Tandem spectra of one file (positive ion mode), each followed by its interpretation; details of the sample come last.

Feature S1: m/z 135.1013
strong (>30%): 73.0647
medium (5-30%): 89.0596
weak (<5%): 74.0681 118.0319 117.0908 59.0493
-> Likely 2-(2-Ethoxyethoxy)ethanol, CCOCCOCCO (C6H14O3, [M+H]+). (p = 0.80). Elutes at 0.0 min.
Chance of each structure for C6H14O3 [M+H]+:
80% 2-(2-Ethoxyethoxy)ethanol, CCOCCOCCO
20% not listed
Annotated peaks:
89.0596 = C4H9O2+
73.0647 = C4H9O+ (piece *CCOCC)

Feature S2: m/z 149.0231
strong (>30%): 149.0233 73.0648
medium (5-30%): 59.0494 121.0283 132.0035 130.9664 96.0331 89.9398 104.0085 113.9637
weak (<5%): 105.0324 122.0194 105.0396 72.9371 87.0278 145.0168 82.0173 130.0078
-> The ion is C8H5O3+. May be an in-source fragment. Elutes at 0.0 min.

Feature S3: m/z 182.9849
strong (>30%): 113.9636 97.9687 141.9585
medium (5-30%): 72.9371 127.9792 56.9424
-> Reads as inorganic or metal-containing ion. (p = 0.80). Elutes at 0.0 min.

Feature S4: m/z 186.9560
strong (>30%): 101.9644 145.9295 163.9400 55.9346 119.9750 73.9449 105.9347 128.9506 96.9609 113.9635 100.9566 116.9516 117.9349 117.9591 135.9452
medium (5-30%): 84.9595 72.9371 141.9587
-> Reads as inorganic or metal-containing ion. (p = 0.80). Elutes at 0.0 min.

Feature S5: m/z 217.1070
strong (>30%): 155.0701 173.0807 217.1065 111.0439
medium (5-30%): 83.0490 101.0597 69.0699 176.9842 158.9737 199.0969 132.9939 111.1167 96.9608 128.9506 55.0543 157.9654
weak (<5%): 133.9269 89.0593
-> [M+H]+ of C10H16O5; best candidate, uncertain: Lactone G (AA-DEG), O=C1CCCCC(=O)OCCOCCO1. (p = 0.60). Elutes at 0.0 min.
Chance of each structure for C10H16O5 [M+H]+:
60% Lactone G (AA-DEG), O=C1CCCCC(=O)OCCOCCO1
40% not listed
Annotated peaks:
217.1065 = C10H17O5+ (precursor)
199.0969 = C10H15O4+
173.0807 = C8H13O4+
155.0701 = C8H11O3+
111.1167 = C8H15+
111.0439 = C6H7O2+
101.0597 = C5H9O2+
89.0593 = C4H9O2+
83.0490 = C5H7O+
69.0699 = C5H9+
55.0543 = C4H7+

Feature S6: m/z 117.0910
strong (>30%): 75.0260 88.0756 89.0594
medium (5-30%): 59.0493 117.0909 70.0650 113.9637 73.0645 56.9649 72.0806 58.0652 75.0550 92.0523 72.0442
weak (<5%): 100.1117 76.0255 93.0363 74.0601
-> Neutral losses: C2H4 to 89.0594. Fragments with one fitting formula: 89.0594 C4H9O2+, 88.0756 C4H10NO+, 75.0550 C2H7N2O+, 72.0806 C4H10N+, 72.0442 C3H6NO+, 70.0650 C4H8N+, 59.0493 C3H7O+, 58.0652 C3H8N+. Possible markers: 89.0594 (polyethylene glycol unit), 70.0650 (proline immonium). Elutes at 0.0 min.

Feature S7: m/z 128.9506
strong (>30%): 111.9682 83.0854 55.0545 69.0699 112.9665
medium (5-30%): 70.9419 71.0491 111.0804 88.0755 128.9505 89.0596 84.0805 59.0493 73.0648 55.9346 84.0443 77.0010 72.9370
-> Not annotated. Elutes at 0.0 min.

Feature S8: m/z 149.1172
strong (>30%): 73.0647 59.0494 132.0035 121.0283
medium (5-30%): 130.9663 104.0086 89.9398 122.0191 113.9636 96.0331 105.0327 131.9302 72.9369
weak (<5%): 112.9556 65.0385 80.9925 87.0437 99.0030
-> Likely formula C7H16O3 ([M+H]+, ion C7H17O3+). Elutes at 0.0 min.

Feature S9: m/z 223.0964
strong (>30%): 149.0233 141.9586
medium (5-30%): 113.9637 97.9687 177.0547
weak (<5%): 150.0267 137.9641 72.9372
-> Likely Diethyl phthalate, CCOC(=O)c1ccccc1C(=O)OCC or a close isomer (C12H14O4, [M+H]+). Class: Benzene and substituted derivatives. (p = 0.82). Elutes at 0.0 min.
Chance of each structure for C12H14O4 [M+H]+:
48% Diethyl phthalate, CCOC(=O)c1ccccc1C(=O)OCC
52% not listed
Annotated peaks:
177.0547 = C10H9O3+
149.0233 = C8H5O3+

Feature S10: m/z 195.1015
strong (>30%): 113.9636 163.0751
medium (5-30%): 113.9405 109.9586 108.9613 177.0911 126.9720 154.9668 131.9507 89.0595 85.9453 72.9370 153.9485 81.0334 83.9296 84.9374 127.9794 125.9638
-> Likely formula C11H14O3 ([M+H]+, ion C11H15O3+). Much of the strong signal is not assigned to this ion. Elutes at 0.1 min.

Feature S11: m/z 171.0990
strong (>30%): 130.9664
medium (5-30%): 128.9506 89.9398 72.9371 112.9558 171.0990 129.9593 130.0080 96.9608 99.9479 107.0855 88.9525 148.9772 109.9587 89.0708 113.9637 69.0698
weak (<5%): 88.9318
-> The ion is C7H16NaO3+. This ion alone may not settle the call. Much of the strong signal is not assigned to this ion. Elutes at 0.1 min.

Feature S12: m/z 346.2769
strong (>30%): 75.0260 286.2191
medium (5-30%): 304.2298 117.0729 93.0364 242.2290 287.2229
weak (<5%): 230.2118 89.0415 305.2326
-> Neutral losses: C3H6 to 304.2298. Ranked ion formulas (unconfirmed): C19H40NO2S+ 0.29. Elutes at 0.1 min.

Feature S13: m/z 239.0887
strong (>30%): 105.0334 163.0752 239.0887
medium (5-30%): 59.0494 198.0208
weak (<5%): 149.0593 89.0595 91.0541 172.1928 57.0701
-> [M+Na]+ of C10H16O5; best candidate, uncertain: Lactone G (AA-DEG), O=C1CCCCC(=O)OCCOCCO1. This ion alone may not settle the call. (p = 0.58). Elutes at 0.1 min.
Annotated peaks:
239.0887 = C10H16NaO5+ (precursor)
163.0752 = C10H11O2+
149.0593 = C9H9O2+
105.0334 = C7H5O+
59.0494 = C3H7O+

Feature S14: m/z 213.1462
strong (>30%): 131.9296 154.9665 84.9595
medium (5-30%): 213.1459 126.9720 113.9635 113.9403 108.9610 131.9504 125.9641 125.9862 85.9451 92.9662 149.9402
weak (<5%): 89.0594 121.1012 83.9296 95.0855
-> The ion is C10H22NaO3+. This ion alone may not settle the call. Much of the strong signal is not assigned to this ion. Elutes at 0.1 min.

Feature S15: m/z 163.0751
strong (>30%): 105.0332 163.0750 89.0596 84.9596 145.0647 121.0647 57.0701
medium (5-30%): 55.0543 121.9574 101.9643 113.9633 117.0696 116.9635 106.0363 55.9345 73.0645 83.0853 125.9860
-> Likely formula C10H10O2 ([M+H]+, ion C10H11O2+). Elutes at 0.1 min.

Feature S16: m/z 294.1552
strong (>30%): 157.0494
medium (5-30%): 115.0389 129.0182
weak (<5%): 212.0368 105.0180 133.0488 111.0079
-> Likely Triethyl citrate, CCOC(=O)CC(O)(CC(=O)OCC)C(=O)OCC (C12H20O7, [M+NH4]+). (p = 0.88). Elutes at 0.1 min.
Chance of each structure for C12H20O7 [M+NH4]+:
88% Triethyl citrate, CCOC(=O)CC(O)(CC(=O)OCC)C(=O)OCC
12% not listed
Annotated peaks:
157.0494 = C7H9O4+
129.0182 = C5H5O4+
115.0389 = C5H7O3+

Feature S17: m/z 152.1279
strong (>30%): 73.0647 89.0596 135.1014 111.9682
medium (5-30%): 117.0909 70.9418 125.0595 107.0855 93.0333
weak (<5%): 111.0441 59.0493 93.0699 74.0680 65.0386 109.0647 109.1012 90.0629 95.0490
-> [M+NH4]+ of C6H14O3; a weak lead is 2-(2-Ethoxyethoxy)ethanol, CCOCCOCCO or something close to it. Class: Organooxygen compounds. (p = 0.51). Elutes at 0.1 min.
Chance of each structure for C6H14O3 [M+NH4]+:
39% 2-(2-Ethoxyethoxy)ethanol, CCOCCOCCO
61% not listed
Annotated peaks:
135.1014 = C6H15O3+
117.0909 = C6H13O2+
89.0596 = C4H9O2+
73.0647 = C4H9O+
59.0493 = C3H7O+

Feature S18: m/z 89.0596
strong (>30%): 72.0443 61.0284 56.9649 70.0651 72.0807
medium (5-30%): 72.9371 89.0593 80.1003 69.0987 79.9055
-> Neutral losses: C2H4 to 61.0284. Fragments with one fitting formula: 61.0284 C2H5O2+. Elutes at 0.1 min.

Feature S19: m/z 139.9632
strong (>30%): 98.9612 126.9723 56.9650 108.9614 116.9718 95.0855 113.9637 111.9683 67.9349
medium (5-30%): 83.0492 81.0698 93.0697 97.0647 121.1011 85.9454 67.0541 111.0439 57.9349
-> Reads as inorganic or metal-containing ion. (p = 0.80). Elutes at 0.1 min.

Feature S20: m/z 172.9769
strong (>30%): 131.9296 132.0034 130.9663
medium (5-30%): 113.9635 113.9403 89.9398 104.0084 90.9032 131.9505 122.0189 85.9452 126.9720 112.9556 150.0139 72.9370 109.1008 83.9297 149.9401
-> Reads as inorganic or metal-containing ion. (p = 0.80). Elutes at 0.1 min.

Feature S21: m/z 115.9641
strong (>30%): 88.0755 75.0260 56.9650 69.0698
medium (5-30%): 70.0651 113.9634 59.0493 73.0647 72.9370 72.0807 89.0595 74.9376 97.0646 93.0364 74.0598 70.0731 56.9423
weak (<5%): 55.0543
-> Unassigned. Elutes at 0.2 min.

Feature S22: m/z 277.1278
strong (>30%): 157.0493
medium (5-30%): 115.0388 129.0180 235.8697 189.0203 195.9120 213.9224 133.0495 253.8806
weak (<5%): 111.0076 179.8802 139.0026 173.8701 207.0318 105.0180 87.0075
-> Likely Triethyl citrate, CCOC(=O)CC(O)(CC(=O)OCC)C(=O)OCC or a close isomer (C12H20O7, [M+H]+). Class: Carboxylic acids and derivatives. (p = 0.70). Elutes at 0.2 min.
Chance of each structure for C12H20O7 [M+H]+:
37% Triethyl citrate, CCOC(=O)CC(O)(CC(=O)OCC)C(=O)OCC
3% triethyl 1-hydroxypropane-1,2,3-tricarboxylate, CCOC(=O)CC(C(=O)OCC)C(O)C(=O)OCC
3% 2,5-diethoxy-3-ethoxycarbonyl-5-oxopentanoic acid, CCOC(=O)CC(C(=O)OCC)C(OCC)C(=O)O
57% not listed
Annotated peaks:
157.0493 = C7H9O4+
133.0495 = C5H9O4+
129.0180 = C5H5O4+
115.0388 = C5H7O3+
111.0076 = C5H3O3+

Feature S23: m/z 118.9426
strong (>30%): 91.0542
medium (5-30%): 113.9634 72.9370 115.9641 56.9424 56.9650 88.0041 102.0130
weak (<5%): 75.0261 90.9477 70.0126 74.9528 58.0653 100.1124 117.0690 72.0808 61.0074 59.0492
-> Reads as iron adduct ion (FeC2H2NNa+). (p = 0.97). Elutes at 0.2 min.

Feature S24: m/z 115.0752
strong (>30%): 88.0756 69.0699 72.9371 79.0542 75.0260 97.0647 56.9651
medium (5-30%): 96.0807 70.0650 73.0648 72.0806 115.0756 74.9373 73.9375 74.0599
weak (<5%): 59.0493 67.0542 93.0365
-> Neutral losses: H2O to 97.0647, 2 H2O to 79.0542, C2H2O to 73.0648, CH2O2 to 69.0699. Fragments with one fitting formula: 97.0647 C6H9O+, 74.0599 C3H8NO+, 73.0648 C4H9O+, 70.0650 C4H8N+, 69.0699 C5H9+. Possible markers: 70.0650 (proline immonium). Elutes at 0.2 min.

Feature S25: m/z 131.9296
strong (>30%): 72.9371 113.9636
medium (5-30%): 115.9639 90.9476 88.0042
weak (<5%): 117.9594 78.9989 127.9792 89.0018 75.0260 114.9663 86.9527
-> Reads as inorganic or metal-containing ion. A better scan would help confirm this. (p = 0.78). Elutes at 0.2 min.

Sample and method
Organisms in the study include: Aspergillaceae sp., Meruliaceae sp.
Mass spectrometer: Q Exactive Plus
Run details: material: surface swab of wetted wood coupon (microbial growth); method: reverse phase LC-MS/MS, Q Exactive Plus; extract: ethanol swab extract
Project: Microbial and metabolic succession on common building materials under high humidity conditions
